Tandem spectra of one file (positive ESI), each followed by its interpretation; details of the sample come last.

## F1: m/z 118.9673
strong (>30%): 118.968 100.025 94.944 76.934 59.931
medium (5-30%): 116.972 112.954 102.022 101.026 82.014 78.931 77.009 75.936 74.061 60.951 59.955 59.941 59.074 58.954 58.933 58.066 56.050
Reads as inorganic or metal-containing ion. Elutes at 0.2 min.

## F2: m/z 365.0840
strong (>30%): 203.053 [C6H12NaO6+] 185.042 [C6H10NaO5+]
medium (5-30%): 84.081
weak (<5%): 250.735 245.051 222.027 204.056 177.007 143.020 109.052 58.015
[M+Na]+ of C15H18O9; a weak lead is Caffeic acid hexoside, O=C(C=Cc1ccc(O)c(O)c1)OC1OC(CO)C(O)C(O)C1O or something close to it. Elutes at 0.3 min.
Candidates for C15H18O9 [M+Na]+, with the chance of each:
- Caffeic acid hexoside, O=C(C=Cc1ccc(O)c(O)c1)OC1OC(CO)C(O)C(O)C1O, p=17%
- O=CC(OC(=O)C=Cc1ccc(O)c(O)c1)C(O)C(O)C(O)CO, p=4%
- not listed, p=79%

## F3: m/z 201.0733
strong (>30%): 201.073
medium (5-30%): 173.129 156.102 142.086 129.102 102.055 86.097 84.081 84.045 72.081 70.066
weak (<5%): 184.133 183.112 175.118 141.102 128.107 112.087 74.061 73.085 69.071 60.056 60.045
Fragments with one fitting formula: 84.045 C4H6NO+. Often a marker: 84.045 (glutamate or glutamine fragment); isomers are possible. No formula scored well. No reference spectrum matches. Elutes at 0.4 min.

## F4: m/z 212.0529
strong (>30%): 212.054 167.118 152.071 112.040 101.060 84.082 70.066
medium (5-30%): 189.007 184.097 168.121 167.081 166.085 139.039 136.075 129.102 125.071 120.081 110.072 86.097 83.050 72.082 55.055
Composition C7H11NNaO5+; not identified further. This ion alone may not settle the call. Elutes at 0.4 min.

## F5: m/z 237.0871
strong (>30%): 219.059 218.056 192.065 [C10H10NO3+ loss of CH3NO] 174.055 [C10H8NO2+ loss of CH5NO2] 146.060 [C9H8NO+ loss of C2H5NO3] 136.076 [C8H10NO+]
medium (5-30%): 220.097 220.061 202.050 [C11H8NO3+ loss of H2O + NH3] 190.098 190.061 179.155 178.061 164.071 [C9H10NO2+ loss of C2H3NO2] 150.055 [C8H8NO2+ loss of C3H5NO2] 135.092 [C8H11N2+] 114.103 94.066 [C6H8N+] 86.097 84.081 [C5H10N+] 72.081 70.066 [C4H8N+]
Composition C11H13N2O4+; not identified further. Elutes at 0.5 min.

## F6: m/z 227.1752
strong (>30%): 167.071 86.097 [C5H12N+]
medium (5-30%): 199.180 183.117 157.066 114.055 [C5H8NO2+]
weak (<5%): 208.941 177.055 169.065 91.047 90.977 57.909
Tentative composition C12H23N2O2+. Elutes at 2.8 min.
Candidates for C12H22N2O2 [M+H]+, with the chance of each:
- Cyclo(L-leucyl-leucyl), CC(C)CC1NC(=O)C(CC(C)C)NC1=O, p=10%
- not listed, p=90%

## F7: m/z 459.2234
strong (>30%): 334.140 [C16H20N3O5+]
medium (5-30%): 459.223 [precursor] 335.142 316.129 [C16H18N3O4+] 274.119 [C14H16N3O3+] 187.087 [C11H11N2O+] 180.102 [C10H14NO2+]
weak (<5%): 334.853 205.097 166.087 164.071 [C9H10NO2+] 145.102 126.092 [C7H12NO+] 121.101 109.101 [C8H13+] 107.086 99.081 95.086 [C7H11+] 83.086 [C6H11+] 81.071 69.070 67.055
Tentative composition C23H31N4O6+. Elutes at 4.1 min.

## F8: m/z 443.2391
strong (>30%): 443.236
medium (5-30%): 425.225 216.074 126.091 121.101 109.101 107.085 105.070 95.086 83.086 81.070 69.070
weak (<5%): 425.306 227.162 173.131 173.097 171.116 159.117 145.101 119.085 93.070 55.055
Fragments with one fitting formula: 159.117 C12H15+, 145.101 C11H13+, 119.085 C9H11+, 109.101 C8H13+, 107.085 C8H11+, 105.070 C8H9+, 95.086 C7H11+, 93.070 C7H9+, 83.086 C6H11+, 81.070 C6H9+, 69.070 C5H9+. No formula scored well. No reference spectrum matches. Elutes at 4.5 min.

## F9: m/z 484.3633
strong (>30%): 431.315 413.305 [C27H41O3+ loss of H9NO3]
medium (5-30%): 414.310 413.360 367.302 [C26H39O+] 255.211 [C19H27+] 227.181 [C17H23+] 213.165 [C16H21+] 199.149 [C15H19+] 173.132 [C13H17+] 159.117 [C12H15+] 145.101 [C11H13+] 121.101 [C9H13+] 113.097 [C7H13O+] 109.101 [C8H13+] 107.086 [C8H11+] 95.086 [C7H11+]
weak (<5%): 397.034 135.116 [C10H15+] 125.996 112.058 69.071 [C5H9+]
Ion C27H50NO6+, likely [M+NH4]+ of C27H46O6; structure open. Class: Steroids and steroid derivatives. Elutes at 5.2 min.
Candidates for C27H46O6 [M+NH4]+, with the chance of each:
- CC(CCC(O)C(C)C(=O)O)C1CCC2C3C(O)CC4CC(O)CCC4(C)C3CC(O)C12C, p=16%
- CC(CCCC(CO)C(=O)O)C1CCC2C3C(O)CC4CC(O)CCC4(C)C3CC(O)C12C, p=15%
- CC(CC(O)CC(C)C1CCC2C3C(O)CC4CC(O)CCC4(C)C3CC(O)C12C)C(=O)O, p=9%
- CC(CCCC(C)C1CCC2C3C(O)C(O)C4CC(O)CCC4(C)C3CC(O)C12C)C(=O)O, p=4%
- CC(CCC(O)C(C)C1CCC2C3C(O)CC4CC(O)CCC4(C)C3CC(O)C12C)C(=O)O, p=3%
- not listed, p=53%

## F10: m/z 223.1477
strong (>30%): 223.148 [precursor] 163.148 109.102 [C8H13+] 107.086 [C8H11+] 95.086 [C7H11+]
medium (5-30%): 215.120 206.115 205.159 187.149 167.107 161.133 159.117 [C12H15+ loss of C5H4] 153.091 149.097 135.117 [C10H15+ loss of C7H4] 135.081 123.117 [C9H15+] 121.101 [C9H13+] 110.105 93.071 [C7H9+] 81.070 [C6H9+] 67.055 [C5H7+]
Tentative composition C17H19+. A better scan would help confirm this. Elutes at 5.4 min.
Candidates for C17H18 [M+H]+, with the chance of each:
- 1-(1,2-dimethylcyclohexa-2,4-dien-1-yl)-1H-indene, CC1=CC=CCC1(C)C1C=Cc2ccccc21, p=14%
- 1-(1-cyclopenta-1,3-dien-1-ylpropan-2-yl)-1H-indene, CC(CC1=CC=CC1)C1C=Cc2ccccc21, p=6%
- not listed, p=80%

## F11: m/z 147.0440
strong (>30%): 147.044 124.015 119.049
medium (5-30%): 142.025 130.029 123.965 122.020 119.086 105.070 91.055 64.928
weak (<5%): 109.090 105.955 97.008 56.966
Composition C9H7O2+; not identified further. Elutes at 6.0 min.

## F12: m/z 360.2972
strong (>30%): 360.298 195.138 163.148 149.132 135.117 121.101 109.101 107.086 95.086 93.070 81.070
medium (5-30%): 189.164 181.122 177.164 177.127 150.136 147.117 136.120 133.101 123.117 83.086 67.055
Fragments with one fitting formula: 163.148 C12H19+, 149.132 C11H17+, 147.117 C11H15+, 135.117 C10H15+, 133.101 C10H13+, 123.117 C9H15+, 121.101 C9H13+, 109.101 C8H13+, 107.086 C8H11+, 95.086 C7H11+, 93.070 C7H9+, 83.086 C6H11+, 81.070 C6H9+. No formula scored well. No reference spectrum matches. Elutes at 6.7 min.

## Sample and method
Sample origin: Rattus norvegicus
Mass spectrometer: Q Exactive
Method: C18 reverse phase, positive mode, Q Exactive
Time: time point 3
Sleep: sleep deprivation
Treatment: control diet
Latitude and longitude as deposited: 42.06 N, 87.67 W
Extract: methanol-water methanol-water (1:1)
Strain: Sprague Dawley
Material: feces
Data set: ONR Primary - Stool and Plasma
Keywords: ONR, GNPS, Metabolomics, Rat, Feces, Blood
